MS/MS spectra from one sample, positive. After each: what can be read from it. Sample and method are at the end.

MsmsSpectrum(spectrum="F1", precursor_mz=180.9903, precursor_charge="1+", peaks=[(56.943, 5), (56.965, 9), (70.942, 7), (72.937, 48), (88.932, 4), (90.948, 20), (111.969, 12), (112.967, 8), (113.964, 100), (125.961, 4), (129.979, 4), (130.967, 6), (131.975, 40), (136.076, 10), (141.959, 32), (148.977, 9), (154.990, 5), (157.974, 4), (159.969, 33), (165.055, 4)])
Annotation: Likely inorganic or metal-containing ion. Estimated probability 0.80. It comes off at 37 s.

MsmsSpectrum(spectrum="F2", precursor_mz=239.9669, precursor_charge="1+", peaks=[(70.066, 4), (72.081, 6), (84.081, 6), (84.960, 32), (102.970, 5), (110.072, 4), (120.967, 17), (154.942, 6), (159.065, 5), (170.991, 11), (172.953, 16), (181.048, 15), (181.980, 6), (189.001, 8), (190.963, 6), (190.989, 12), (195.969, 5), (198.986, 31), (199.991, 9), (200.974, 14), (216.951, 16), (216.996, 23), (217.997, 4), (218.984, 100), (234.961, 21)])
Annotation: No confident match or formula. It comes off at 14 s.

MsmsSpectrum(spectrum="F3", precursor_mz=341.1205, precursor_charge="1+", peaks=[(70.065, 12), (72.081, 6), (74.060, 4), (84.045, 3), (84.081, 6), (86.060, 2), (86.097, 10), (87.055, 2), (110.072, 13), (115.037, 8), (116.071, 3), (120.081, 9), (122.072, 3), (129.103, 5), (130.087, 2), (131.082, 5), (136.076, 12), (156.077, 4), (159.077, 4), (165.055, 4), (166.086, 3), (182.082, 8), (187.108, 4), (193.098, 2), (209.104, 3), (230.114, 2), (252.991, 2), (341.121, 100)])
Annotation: Tentative formulas, best first: C12H17N6O6+, score 0.40. Fragments with one fitting formula: 159.077 C6H11N2O3+, 156.077 C6H10N3O2+, 136.076 C8H10NO+, 131.082 C5H11N2O2+, 130.087 C6H12NO2+, 129.103 C6H13N2O+, 122.072 C6H8N3+, 120.081 C8H10N+, 116.071 C5H10NO2+, 110.072 C5H8N3+, 87.055 C3H7N2O+, 86.097 C5H12N+, 86.060 C4H8NO+, 84.081 C5H10N+, 84.045 C4H6NO+, 74.060 C3H8NO+, 72.081 C4H10N+, 70.065 C4H8N+. Commonly read as 136.076 (tyrosine immonium), 120.081 (phenylalanine immonium), 110.072 (histidine immonium), though other structures fit. It comes off at 34 s.

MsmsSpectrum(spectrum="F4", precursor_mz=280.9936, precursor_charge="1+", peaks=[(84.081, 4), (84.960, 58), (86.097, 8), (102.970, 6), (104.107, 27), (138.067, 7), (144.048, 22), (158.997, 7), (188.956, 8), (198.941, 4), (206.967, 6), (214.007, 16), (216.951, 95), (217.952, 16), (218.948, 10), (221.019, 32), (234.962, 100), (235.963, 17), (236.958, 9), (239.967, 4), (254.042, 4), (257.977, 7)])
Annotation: Likely inorganic or metal-containing ion. Estimated probability 0.80. It comes off at 15 s.

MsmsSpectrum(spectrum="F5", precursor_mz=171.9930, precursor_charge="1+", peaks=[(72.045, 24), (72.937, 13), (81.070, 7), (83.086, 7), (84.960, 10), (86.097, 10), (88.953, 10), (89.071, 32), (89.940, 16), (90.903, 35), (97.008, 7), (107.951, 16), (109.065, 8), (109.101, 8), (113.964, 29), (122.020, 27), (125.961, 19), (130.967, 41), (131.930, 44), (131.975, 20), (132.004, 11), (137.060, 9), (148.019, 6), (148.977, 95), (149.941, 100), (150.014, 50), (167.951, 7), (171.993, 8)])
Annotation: Likely inorganic or metal-containing ion. Estimated probability 0.80. It comes off at 68 s.

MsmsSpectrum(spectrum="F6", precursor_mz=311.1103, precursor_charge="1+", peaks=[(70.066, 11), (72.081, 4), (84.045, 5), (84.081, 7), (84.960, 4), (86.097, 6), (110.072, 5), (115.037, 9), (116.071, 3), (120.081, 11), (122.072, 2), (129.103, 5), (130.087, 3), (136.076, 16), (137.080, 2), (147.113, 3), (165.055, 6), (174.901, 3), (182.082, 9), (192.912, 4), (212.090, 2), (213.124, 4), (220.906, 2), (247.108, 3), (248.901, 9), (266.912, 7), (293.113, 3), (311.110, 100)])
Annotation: Tentative formulas, best first: C11H15N6O5+, score 0.21. Fragments with one fitting formula: 147.113 C6H15N2O2+, 136.076 C8H10NO+, 130.087 C6H12NO2+, 129.103 C6H13N2O+, 122.072 C6H8N3+, 120.081 C8H10N+, 116.071 C5H10NO2+, 110.072 C5H8N3+, 86.097 C5H12N+, 84.081 C5H10N+, 84.045 C4H6NO+, 72.081 C4H10N+, 70.066 C4H8N+. Commonly read as 136.076 (tyrosine immonium), 120.081 (phenylalanine immonium), 110.072 (histidine immonium), though other structures fit. It comes off at 32 s.

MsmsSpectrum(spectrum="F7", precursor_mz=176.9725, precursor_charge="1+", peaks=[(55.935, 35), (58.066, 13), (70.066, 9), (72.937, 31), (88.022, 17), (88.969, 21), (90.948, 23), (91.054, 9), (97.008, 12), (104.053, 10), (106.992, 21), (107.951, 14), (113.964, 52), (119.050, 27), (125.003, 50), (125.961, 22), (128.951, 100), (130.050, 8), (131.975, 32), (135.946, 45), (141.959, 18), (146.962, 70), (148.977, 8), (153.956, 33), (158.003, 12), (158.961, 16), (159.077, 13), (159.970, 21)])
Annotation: Likely inorganic or metal-containing ion. Estimated probability 0.80. It comes off at 53 s.

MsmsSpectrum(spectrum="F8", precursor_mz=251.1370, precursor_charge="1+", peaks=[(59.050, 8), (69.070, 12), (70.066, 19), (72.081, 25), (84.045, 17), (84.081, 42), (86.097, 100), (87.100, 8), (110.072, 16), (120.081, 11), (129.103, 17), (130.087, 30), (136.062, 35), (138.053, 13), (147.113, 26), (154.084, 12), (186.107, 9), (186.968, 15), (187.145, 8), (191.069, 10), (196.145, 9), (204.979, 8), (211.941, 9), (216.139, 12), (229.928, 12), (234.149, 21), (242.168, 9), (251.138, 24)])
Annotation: Ion C11H20N2NaO3+, likely [M+Na]+ of C11H20N2O3; structure open. Class: Carboxylic acids and derivatives. A better scan would help confirm this. Estimated probability 0.90. It comes off at 67 s.
Fragment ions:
251.138 C11H20N2NaO3+ precursor
191.069 C9H12NaO3+ loss of C2H8N2
187.145 C9H19N2O2+ loss of C2HNaO
154.084 C6H13NNaO2+ loss of C5H7NO
147.113 C6H15N2O2+
138.053 C5H9NNaO2+
130.087 C6H12NO2+
129.103 C6H13N2O+
120.081 C8H10N+
86.097 C5H12N+
84.081 C5H10N+
84.045 C4H6NO+
72.081 C4H10N+
70.066 C4H8N+
69.070 C5H9+
59.050 C3H7O+

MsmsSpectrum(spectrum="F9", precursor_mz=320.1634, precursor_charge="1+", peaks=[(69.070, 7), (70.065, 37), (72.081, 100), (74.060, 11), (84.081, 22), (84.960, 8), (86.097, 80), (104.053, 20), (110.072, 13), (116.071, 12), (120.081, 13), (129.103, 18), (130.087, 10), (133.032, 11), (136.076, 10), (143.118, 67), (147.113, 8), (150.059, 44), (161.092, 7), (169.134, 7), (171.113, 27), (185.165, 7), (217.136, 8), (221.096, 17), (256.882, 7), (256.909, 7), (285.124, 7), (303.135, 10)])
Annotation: Ion C13H26N3O4S+, likely [M+H]+ of C13H25N3O4S; structure open. Estimated probability 0.97. It comes off at 65 s.
Structure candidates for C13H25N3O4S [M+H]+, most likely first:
Val-Ala-Met, CSCCC(NC(=O)C(C)NC(=O)C(N)C(C)C)C(=O)O: 0.28
not listed: 0.72
Fragment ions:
221.096 C8H17N2O3S+ loss of C5H9NO
185.165 C10H21N2O+
171.113 C8H15N2O2+
169.134 C9H17N2O+
161.092 C6H13N2O3+
150.059 C5H12NO2S+
147.113 C6H15N2O2+
143.118 C7H15N2O+
136.076 C8H10NO+
133.032 C5H9O2S+
130.087 C6H12NO2+
129.103 C6H13N2O+
120.081 C8H10N+
116.071 C5H10NO2+
110.072 C5H8N3+
104.053 C4H10NS+
86.097 C5H12N+
84.081 C5H10N+
74.060 C3H8NO+
72.081 C4H10N+
70.065 C4H8N+
69.070 C5H9+

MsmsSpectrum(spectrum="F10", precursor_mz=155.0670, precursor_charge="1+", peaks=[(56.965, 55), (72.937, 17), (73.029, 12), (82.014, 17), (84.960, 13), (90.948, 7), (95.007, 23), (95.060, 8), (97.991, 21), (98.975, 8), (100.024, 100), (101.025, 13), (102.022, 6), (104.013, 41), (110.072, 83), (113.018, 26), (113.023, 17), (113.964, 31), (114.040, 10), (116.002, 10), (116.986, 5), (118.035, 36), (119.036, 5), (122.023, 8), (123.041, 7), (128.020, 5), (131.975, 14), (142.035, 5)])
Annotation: Fragments with one fitting formula: 73.029 C3H5O2+. It comes off at 18 s.

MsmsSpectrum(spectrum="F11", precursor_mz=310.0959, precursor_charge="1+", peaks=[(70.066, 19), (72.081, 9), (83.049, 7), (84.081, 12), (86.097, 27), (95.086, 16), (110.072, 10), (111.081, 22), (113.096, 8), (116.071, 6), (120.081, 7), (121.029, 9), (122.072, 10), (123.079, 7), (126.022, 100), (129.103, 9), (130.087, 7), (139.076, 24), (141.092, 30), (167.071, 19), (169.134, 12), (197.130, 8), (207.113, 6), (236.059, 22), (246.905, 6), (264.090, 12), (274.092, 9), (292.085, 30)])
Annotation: Ion C11H20NO7S+, likely [M+H]+ of C11H19NO7S; structure open. Estimated probability 0.81. It comes off at 53 s.
Fragment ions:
292.085 C11H18NO6S+ loss of H2O
274.092 C11H16NO7+ loss of H4S
264.090 C10H18NO5S+ loss of CH2O2
236.059 C8H14NO5S+ loss of C3H6O2
167.071 C9H11O3+
141.092 C8H13O2+
139.076 C8H11O2+
130.087 C6H12NO2+
126.022 C2H8NO3S+
121.029 C7H5O2+
120.081 C8H10N+
116.071 C5H10NO2+
113.096 C7H13O+
111.081 C7H11O+
95.086 C7H11+
86.097 C5H12N+
84.081 C5H10N+
83.049 C5H7O+
72.081 C4H10N+
70.066 C4H8N+

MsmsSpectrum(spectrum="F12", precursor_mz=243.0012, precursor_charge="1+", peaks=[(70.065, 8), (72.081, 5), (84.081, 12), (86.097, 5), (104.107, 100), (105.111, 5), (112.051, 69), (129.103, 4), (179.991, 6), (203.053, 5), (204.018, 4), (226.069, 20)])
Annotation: No confident match or formula. It comes off at 15 s.

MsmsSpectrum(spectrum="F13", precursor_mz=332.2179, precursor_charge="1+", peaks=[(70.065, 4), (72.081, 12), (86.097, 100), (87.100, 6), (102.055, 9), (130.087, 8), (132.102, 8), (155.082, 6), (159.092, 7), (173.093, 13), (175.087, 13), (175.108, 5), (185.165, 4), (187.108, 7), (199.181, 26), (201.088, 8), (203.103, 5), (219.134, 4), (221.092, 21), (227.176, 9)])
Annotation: Tentatively Leu-Ser-Ile, CCC(C)C(NC(=O)C(CO)NC(=O)C(N)CC(C)C)C(=O)O or a related isomer (C15H29N3O5, [M+H]+). Estimated probability 0.52. It comes off at 63 s.
Fragment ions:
227.176 C12H23N2O2+
219.134 C9H19N2O4+
203.103 C8H15N2O4+
201.088 C8H13N2O4+
199.181 C11H23N2O+
187.108 C8H15N2O3+
185.165 C10H21N2O+
175.108 C7H15N2O3+
175.087 C10H11N2O+
173.093 C7H13N2O3+
159.092 C10H11N2+
155.082 C7H11N2O2+
132.102 C6H14NO2+
130.087 C6H12NO2+
102.055 C4H8NO2+
86.097 C5H12N+
72.081 C4H10N+
70.065 C4H8N+

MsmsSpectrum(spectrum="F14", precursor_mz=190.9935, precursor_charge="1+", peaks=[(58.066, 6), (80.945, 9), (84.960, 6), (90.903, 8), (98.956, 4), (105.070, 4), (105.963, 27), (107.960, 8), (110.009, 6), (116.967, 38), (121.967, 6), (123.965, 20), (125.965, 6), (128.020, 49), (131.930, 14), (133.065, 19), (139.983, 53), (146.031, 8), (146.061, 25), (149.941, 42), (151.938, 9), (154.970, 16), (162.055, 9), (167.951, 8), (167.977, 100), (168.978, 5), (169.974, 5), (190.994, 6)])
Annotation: Likely inorganic or metal-containing ion. Estimated probability 0.80. It comes off at 87 s.

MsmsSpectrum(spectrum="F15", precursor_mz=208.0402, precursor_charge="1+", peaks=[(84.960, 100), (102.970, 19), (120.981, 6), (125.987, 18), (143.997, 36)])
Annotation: Likely calcium adduct ion: CaC7H10N3O2+. Estimated probability 0.80. It comes off at 55 s.

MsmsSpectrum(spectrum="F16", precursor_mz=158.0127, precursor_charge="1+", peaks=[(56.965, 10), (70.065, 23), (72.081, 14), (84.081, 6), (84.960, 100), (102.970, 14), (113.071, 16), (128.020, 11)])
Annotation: Not annotated. It comes off at 18 s.

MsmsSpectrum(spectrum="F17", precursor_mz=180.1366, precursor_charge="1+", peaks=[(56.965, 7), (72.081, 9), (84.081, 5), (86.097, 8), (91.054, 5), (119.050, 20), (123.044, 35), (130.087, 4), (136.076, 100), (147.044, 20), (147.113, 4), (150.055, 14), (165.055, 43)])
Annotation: Fragments with one fitting formula: 91.054 C7H7+, 86.097 C5H12N+, 84.081 C5H10N+, 72.081 C4H10N+. It comes off at 24 s.

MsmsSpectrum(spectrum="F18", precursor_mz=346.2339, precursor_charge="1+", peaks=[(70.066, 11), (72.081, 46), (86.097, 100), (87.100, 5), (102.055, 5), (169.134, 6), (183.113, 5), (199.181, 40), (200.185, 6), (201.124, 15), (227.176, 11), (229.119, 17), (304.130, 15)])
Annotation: Tentatively Leu-Thr-Ile, CCC(C)C(NC(=O)C(NC(=O)C(N)CC(C)C)C(C)O)C(=O)O or a related isomer (C16H31N3O5, [M+H]+). Class: Polypeptides. Estimated probability 0.51. It comes off at 81 s.
Fragment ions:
229.119 C10H17N2O4+
227.176 C12H23N2O2+
201.124 C9H17N2O3+
199.181 C11H23N2O+
183.113 C9H15N2O2+
169.134 C9H17N2O+
102.055 C4H8NO2+
86.097 C5H12N+
72.081 C4H10N+
70.066 C4H8N+

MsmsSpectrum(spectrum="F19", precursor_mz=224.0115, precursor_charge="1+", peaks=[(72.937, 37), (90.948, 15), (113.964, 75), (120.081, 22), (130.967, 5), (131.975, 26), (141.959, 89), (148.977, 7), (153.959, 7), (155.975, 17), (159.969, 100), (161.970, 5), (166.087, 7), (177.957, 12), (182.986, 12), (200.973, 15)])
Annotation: Likely inorganic or metal-containing ion. Estimated probability 0.80. It comes off at 66 s.

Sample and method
Source: Mus musculus
Mass spectrometer: Q-Exactive
Material: feces
Genotype: Apoe knockout
Title: ApoEKO IHC mousegut
